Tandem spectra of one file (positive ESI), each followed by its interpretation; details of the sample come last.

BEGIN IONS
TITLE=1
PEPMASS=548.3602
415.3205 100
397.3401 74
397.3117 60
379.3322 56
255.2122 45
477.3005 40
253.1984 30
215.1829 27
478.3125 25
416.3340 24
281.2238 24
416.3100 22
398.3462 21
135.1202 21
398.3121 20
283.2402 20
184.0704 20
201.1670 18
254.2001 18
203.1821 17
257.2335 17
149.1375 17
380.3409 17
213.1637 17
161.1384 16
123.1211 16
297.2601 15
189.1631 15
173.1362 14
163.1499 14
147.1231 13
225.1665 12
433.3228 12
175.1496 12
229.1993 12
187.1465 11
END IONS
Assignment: Tentative composition C28H54NO7S+. This ion alone may not settle the call. Elutes at 5.7 min.
Peak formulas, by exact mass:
  173.1362 = C10H21S+
  175.1496 = C13H19+
  189.1631 = C14H21+
  201.1670 = C12H25S+
  203.1821 = C12H27S+
  213.1637 = C16H21+
  215.1829 = C13H27S+
  225.1665 = C14H25S+
  229.1993 = C14H29S+
  253.1984 = C16H29S+
  255.2122 = C19H27+
  415.3205 = C27H43O3+
  416.3340 = C27H46NS+
  477.3005 = C28H45O4S+ (loss of H9NO3)

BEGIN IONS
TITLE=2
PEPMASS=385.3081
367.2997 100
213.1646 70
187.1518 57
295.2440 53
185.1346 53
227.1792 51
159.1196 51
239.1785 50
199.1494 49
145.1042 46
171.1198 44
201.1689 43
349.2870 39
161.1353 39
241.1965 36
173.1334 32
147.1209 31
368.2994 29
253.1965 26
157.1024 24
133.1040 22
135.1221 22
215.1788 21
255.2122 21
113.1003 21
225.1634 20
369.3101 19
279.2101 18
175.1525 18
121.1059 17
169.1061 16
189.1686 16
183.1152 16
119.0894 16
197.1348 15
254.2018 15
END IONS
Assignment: Ion C26H41O2+, likely [M+H-2H2O]+ of C26H44O4; structure open. Some main peaks are unassigned, so the spectrum may be mixed. Elutes at 5.7 min.

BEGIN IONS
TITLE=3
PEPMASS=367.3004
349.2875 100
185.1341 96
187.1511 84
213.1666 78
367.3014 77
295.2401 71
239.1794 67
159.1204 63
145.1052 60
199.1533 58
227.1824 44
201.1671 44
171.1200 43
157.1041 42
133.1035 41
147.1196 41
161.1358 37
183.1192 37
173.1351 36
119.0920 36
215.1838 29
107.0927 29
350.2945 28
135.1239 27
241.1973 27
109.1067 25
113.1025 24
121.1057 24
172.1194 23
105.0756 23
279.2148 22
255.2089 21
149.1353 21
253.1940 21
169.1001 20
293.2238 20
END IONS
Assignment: Tentative composition C26H39O+. This ion alone may not settle the call. Some main peaks are unassigned, so the spectrum may be mixed. Elutes at 5.8 min.

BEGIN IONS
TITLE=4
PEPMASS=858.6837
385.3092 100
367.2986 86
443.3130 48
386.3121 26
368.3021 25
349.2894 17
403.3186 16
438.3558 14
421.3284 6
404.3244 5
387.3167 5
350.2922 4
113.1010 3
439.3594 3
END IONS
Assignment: Tentative composition C52H92NO8+. This ion alone may not settle the call. Elutes at 5.8 min.
Peak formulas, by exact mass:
  349.2894 = C26H37+
  367.2986 = C26H39O+
  385.3092 = C26H41O2+
  403.3186 = C26H43O3+
  438.3558 = C26H48NO4+
  443.3130 = C28H43O4+

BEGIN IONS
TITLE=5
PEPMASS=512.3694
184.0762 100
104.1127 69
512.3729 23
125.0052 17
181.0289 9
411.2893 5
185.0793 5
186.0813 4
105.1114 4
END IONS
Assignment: The ion is C25H55NO7P+. This scan alone may not settle the call. Elutes at 5.8 min.

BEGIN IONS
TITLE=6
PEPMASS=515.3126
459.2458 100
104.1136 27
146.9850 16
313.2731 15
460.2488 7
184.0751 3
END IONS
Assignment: Formula candidates: C25H49NaO7P+ (67% of fragment height). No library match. Elutes at 5.9 min.

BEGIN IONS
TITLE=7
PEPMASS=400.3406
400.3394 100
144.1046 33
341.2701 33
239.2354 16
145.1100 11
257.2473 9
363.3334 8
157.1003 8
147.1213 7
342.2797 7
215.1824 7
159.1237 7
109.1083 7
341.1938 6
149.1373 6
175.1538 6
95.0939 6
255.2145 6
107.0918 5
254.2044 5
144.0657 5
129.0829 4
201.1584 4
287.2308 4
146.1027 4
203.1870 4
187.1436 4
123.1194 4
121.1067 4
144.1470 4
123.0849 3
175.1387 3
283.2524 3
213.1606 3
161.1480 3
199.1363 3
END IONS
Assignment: Neutral losses: C3H9N to 341.2701. Fragments with one fitting formula: 159.1237 C6H15N4O+, 144.0657 C6H10NO3+. Formula: undetermined. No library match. Elutes at 6.0 min.

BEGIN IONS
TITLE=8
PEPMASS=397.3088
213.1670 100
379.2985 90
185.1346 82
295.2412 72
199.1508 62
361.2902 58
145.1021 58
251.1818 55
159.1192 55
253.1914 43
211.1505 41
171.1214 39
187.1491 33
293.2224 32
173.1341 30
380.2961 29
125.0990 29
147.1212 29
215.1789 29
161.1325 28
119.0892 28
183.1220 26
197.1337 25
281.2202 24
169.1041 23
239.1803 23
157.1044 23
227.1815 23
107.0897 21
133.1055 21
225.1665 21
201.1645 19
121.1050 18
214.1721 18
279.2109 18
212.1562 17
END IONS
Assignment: The ion is C27H41O2+. This scan alone may not settle the call. Some main peaks are unassigned, so the spectrum may be mixed. Elutes at 6.0 min.

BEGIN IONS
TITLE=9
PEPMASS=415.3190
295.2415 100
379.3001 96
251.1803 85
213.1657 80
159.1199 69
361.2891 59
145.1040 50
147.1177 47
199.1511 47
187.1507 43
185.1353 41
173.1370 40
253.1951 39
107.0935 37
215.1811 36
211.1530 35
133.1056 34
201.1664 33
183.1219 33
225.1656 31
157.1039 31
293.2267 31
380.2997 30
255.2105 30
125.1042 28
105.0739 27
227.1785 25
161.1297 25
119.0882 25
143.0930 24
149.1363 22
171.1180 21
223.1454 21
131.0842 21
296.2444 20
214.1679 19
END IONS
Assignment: Tentative composition C27H43O3+. This ion alone may not settle the call. Some main peaks are unassigned, so the spectrum may be mixed. Elutes at 6.0 min.

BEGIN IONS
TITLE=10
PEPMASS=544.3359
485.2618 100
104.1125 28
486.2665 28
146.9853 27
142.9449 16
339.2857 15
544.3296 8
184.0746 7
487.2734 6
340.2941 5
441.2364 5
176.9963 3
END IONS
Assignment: Ion C26H52NNaO7P+, likely [M+Na]+ of C26H52NO7P; structure open. Likely class: Glycerophospholipids. Elutes at 6.1 min.
Peak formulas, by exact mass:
  146.9853 = C4H4O4P+
  339.2857 = C19H40NaO3+
  441.2364 = C21H39NaO6P+
  485.2618 = C23H43NaO7P+ (loss of C3H9N)

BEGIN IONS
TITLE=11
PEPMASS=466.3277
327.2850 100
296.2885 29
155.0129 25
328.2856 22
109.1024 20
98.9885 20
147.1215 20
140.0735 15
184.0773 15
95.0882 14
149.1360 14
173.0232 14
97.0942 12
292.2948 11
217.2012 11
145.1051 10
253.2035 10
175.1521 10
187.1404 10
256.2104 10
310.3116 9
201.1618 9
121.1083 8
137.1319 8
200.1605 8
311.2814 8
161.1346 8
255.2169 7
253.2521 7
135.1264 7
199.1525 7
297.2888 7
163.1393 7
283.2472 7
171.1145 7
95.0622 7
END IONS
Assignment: The ion is C23H49NO6P+. Elutes at 6.1 min.

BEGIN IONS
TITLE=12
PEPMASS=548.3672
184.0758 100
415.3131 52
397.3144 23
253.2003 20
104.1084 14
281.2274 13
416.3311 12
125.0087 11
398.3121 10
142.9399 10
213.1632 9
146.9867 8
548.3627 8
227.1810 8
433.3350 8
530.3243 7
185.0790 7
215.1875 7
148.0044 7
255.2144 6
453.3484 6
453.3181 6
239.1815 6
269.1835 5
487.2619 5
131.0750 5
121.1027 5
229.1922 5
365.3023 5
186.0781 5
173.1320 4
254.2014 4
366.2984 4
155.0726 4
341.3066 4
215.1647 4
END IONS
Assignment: A weak lead: LPC 20:2, C28H54NO7P, [M+H]+. This scan alone may not settle the call. Elutes at 6.2 min.
Peak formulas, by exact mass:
  104.1084 = C5H14NO+
  121.1027 = C9H13+
  173.1320 = C13H17+
  184.0758 = C12H10NO+
  213.1632 = C16H21+
  215.1647 = C12H23O3+
  227.1810 = C17H23+
  239.1815 = C18H23+
  281.2274 = C21H29+
  341.3066 = C21H41O3+
  366.2984 = C22H40NO3+
  416.3311 = C23H47NO3P+
  433.3350 = C27H45O4+
  453.3484 = C27H50O3P+ (loss of CH5NO4)

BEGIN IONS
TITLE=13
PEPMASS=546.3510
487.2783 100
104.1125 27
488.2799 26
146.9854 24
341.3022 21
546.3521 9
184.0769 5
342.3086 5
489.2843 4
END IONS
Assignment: A weak lead: LPC 18:0, C26H54NO7P, [M+Na]+. Elutes at 6.4 min.
Peak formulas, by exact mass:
  146.9854 = C4H4O4P+
  184.0769 = C12H10NO+
  487.2783 = C23H45NaO7P+ (loss of C3H9N)
  546.3521 = precursor

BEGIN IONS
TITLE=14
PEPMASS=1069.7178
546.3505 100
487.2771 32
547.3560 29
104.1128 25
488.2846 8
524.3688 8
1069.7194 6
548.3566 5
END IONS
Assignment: The ion is C52H108N2NaO14P2+. Some main peaks are unassigned, so the spectrum may be mixed. Elutes at 6.4 min.

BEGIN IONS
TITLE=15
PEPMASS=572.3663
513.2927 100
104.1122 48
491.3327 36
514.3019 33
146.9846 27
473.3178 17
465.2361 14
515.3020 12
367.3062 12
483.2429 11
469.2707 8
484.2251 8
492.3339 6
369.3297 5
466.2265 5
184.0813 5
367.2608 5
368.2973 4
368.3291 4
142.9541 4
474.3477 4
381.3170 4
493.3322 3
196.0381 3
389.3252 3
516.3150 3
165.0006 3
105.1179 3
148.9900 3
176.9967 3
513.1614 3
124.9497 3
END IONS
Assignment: Likely the lipid LPC 20:1 (C28H56NO7P, [M+Na]+). Elutes at 6.5 min.
Peak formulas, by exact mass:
  146.9846 = C4H4O4P+
  367.2608 = C18H40O5P+
  469.2707 = C23H43NaO6P+
  513.2927 = C25H47NaO7P+ (loss of C3H9N)

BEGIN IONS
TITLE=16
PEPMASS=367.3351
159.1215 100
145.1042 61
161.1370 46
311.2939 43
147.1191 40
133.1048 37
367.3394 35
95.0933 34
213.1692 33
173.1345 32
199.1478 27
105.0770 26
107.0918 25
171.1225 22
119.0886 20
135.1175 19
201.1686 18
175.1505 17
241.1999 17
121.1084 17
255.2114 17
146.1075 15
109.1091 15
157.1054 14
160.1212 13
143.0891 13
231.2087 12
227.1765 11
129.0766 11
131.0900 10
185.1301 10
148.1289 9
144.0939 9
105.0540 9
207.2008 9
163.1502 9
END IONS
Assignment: The ion is C27H43+. Some main peaks are unassigned, so the spectrum may be mixed. Elutes at 6.6 min.

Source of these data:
Source given for the study: animalia
Acquired on: maXis
Preparation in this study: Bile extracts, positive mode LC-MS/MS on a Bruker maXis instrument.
Method: positive mode LC-MS/MS, maXis
Material: bile
Data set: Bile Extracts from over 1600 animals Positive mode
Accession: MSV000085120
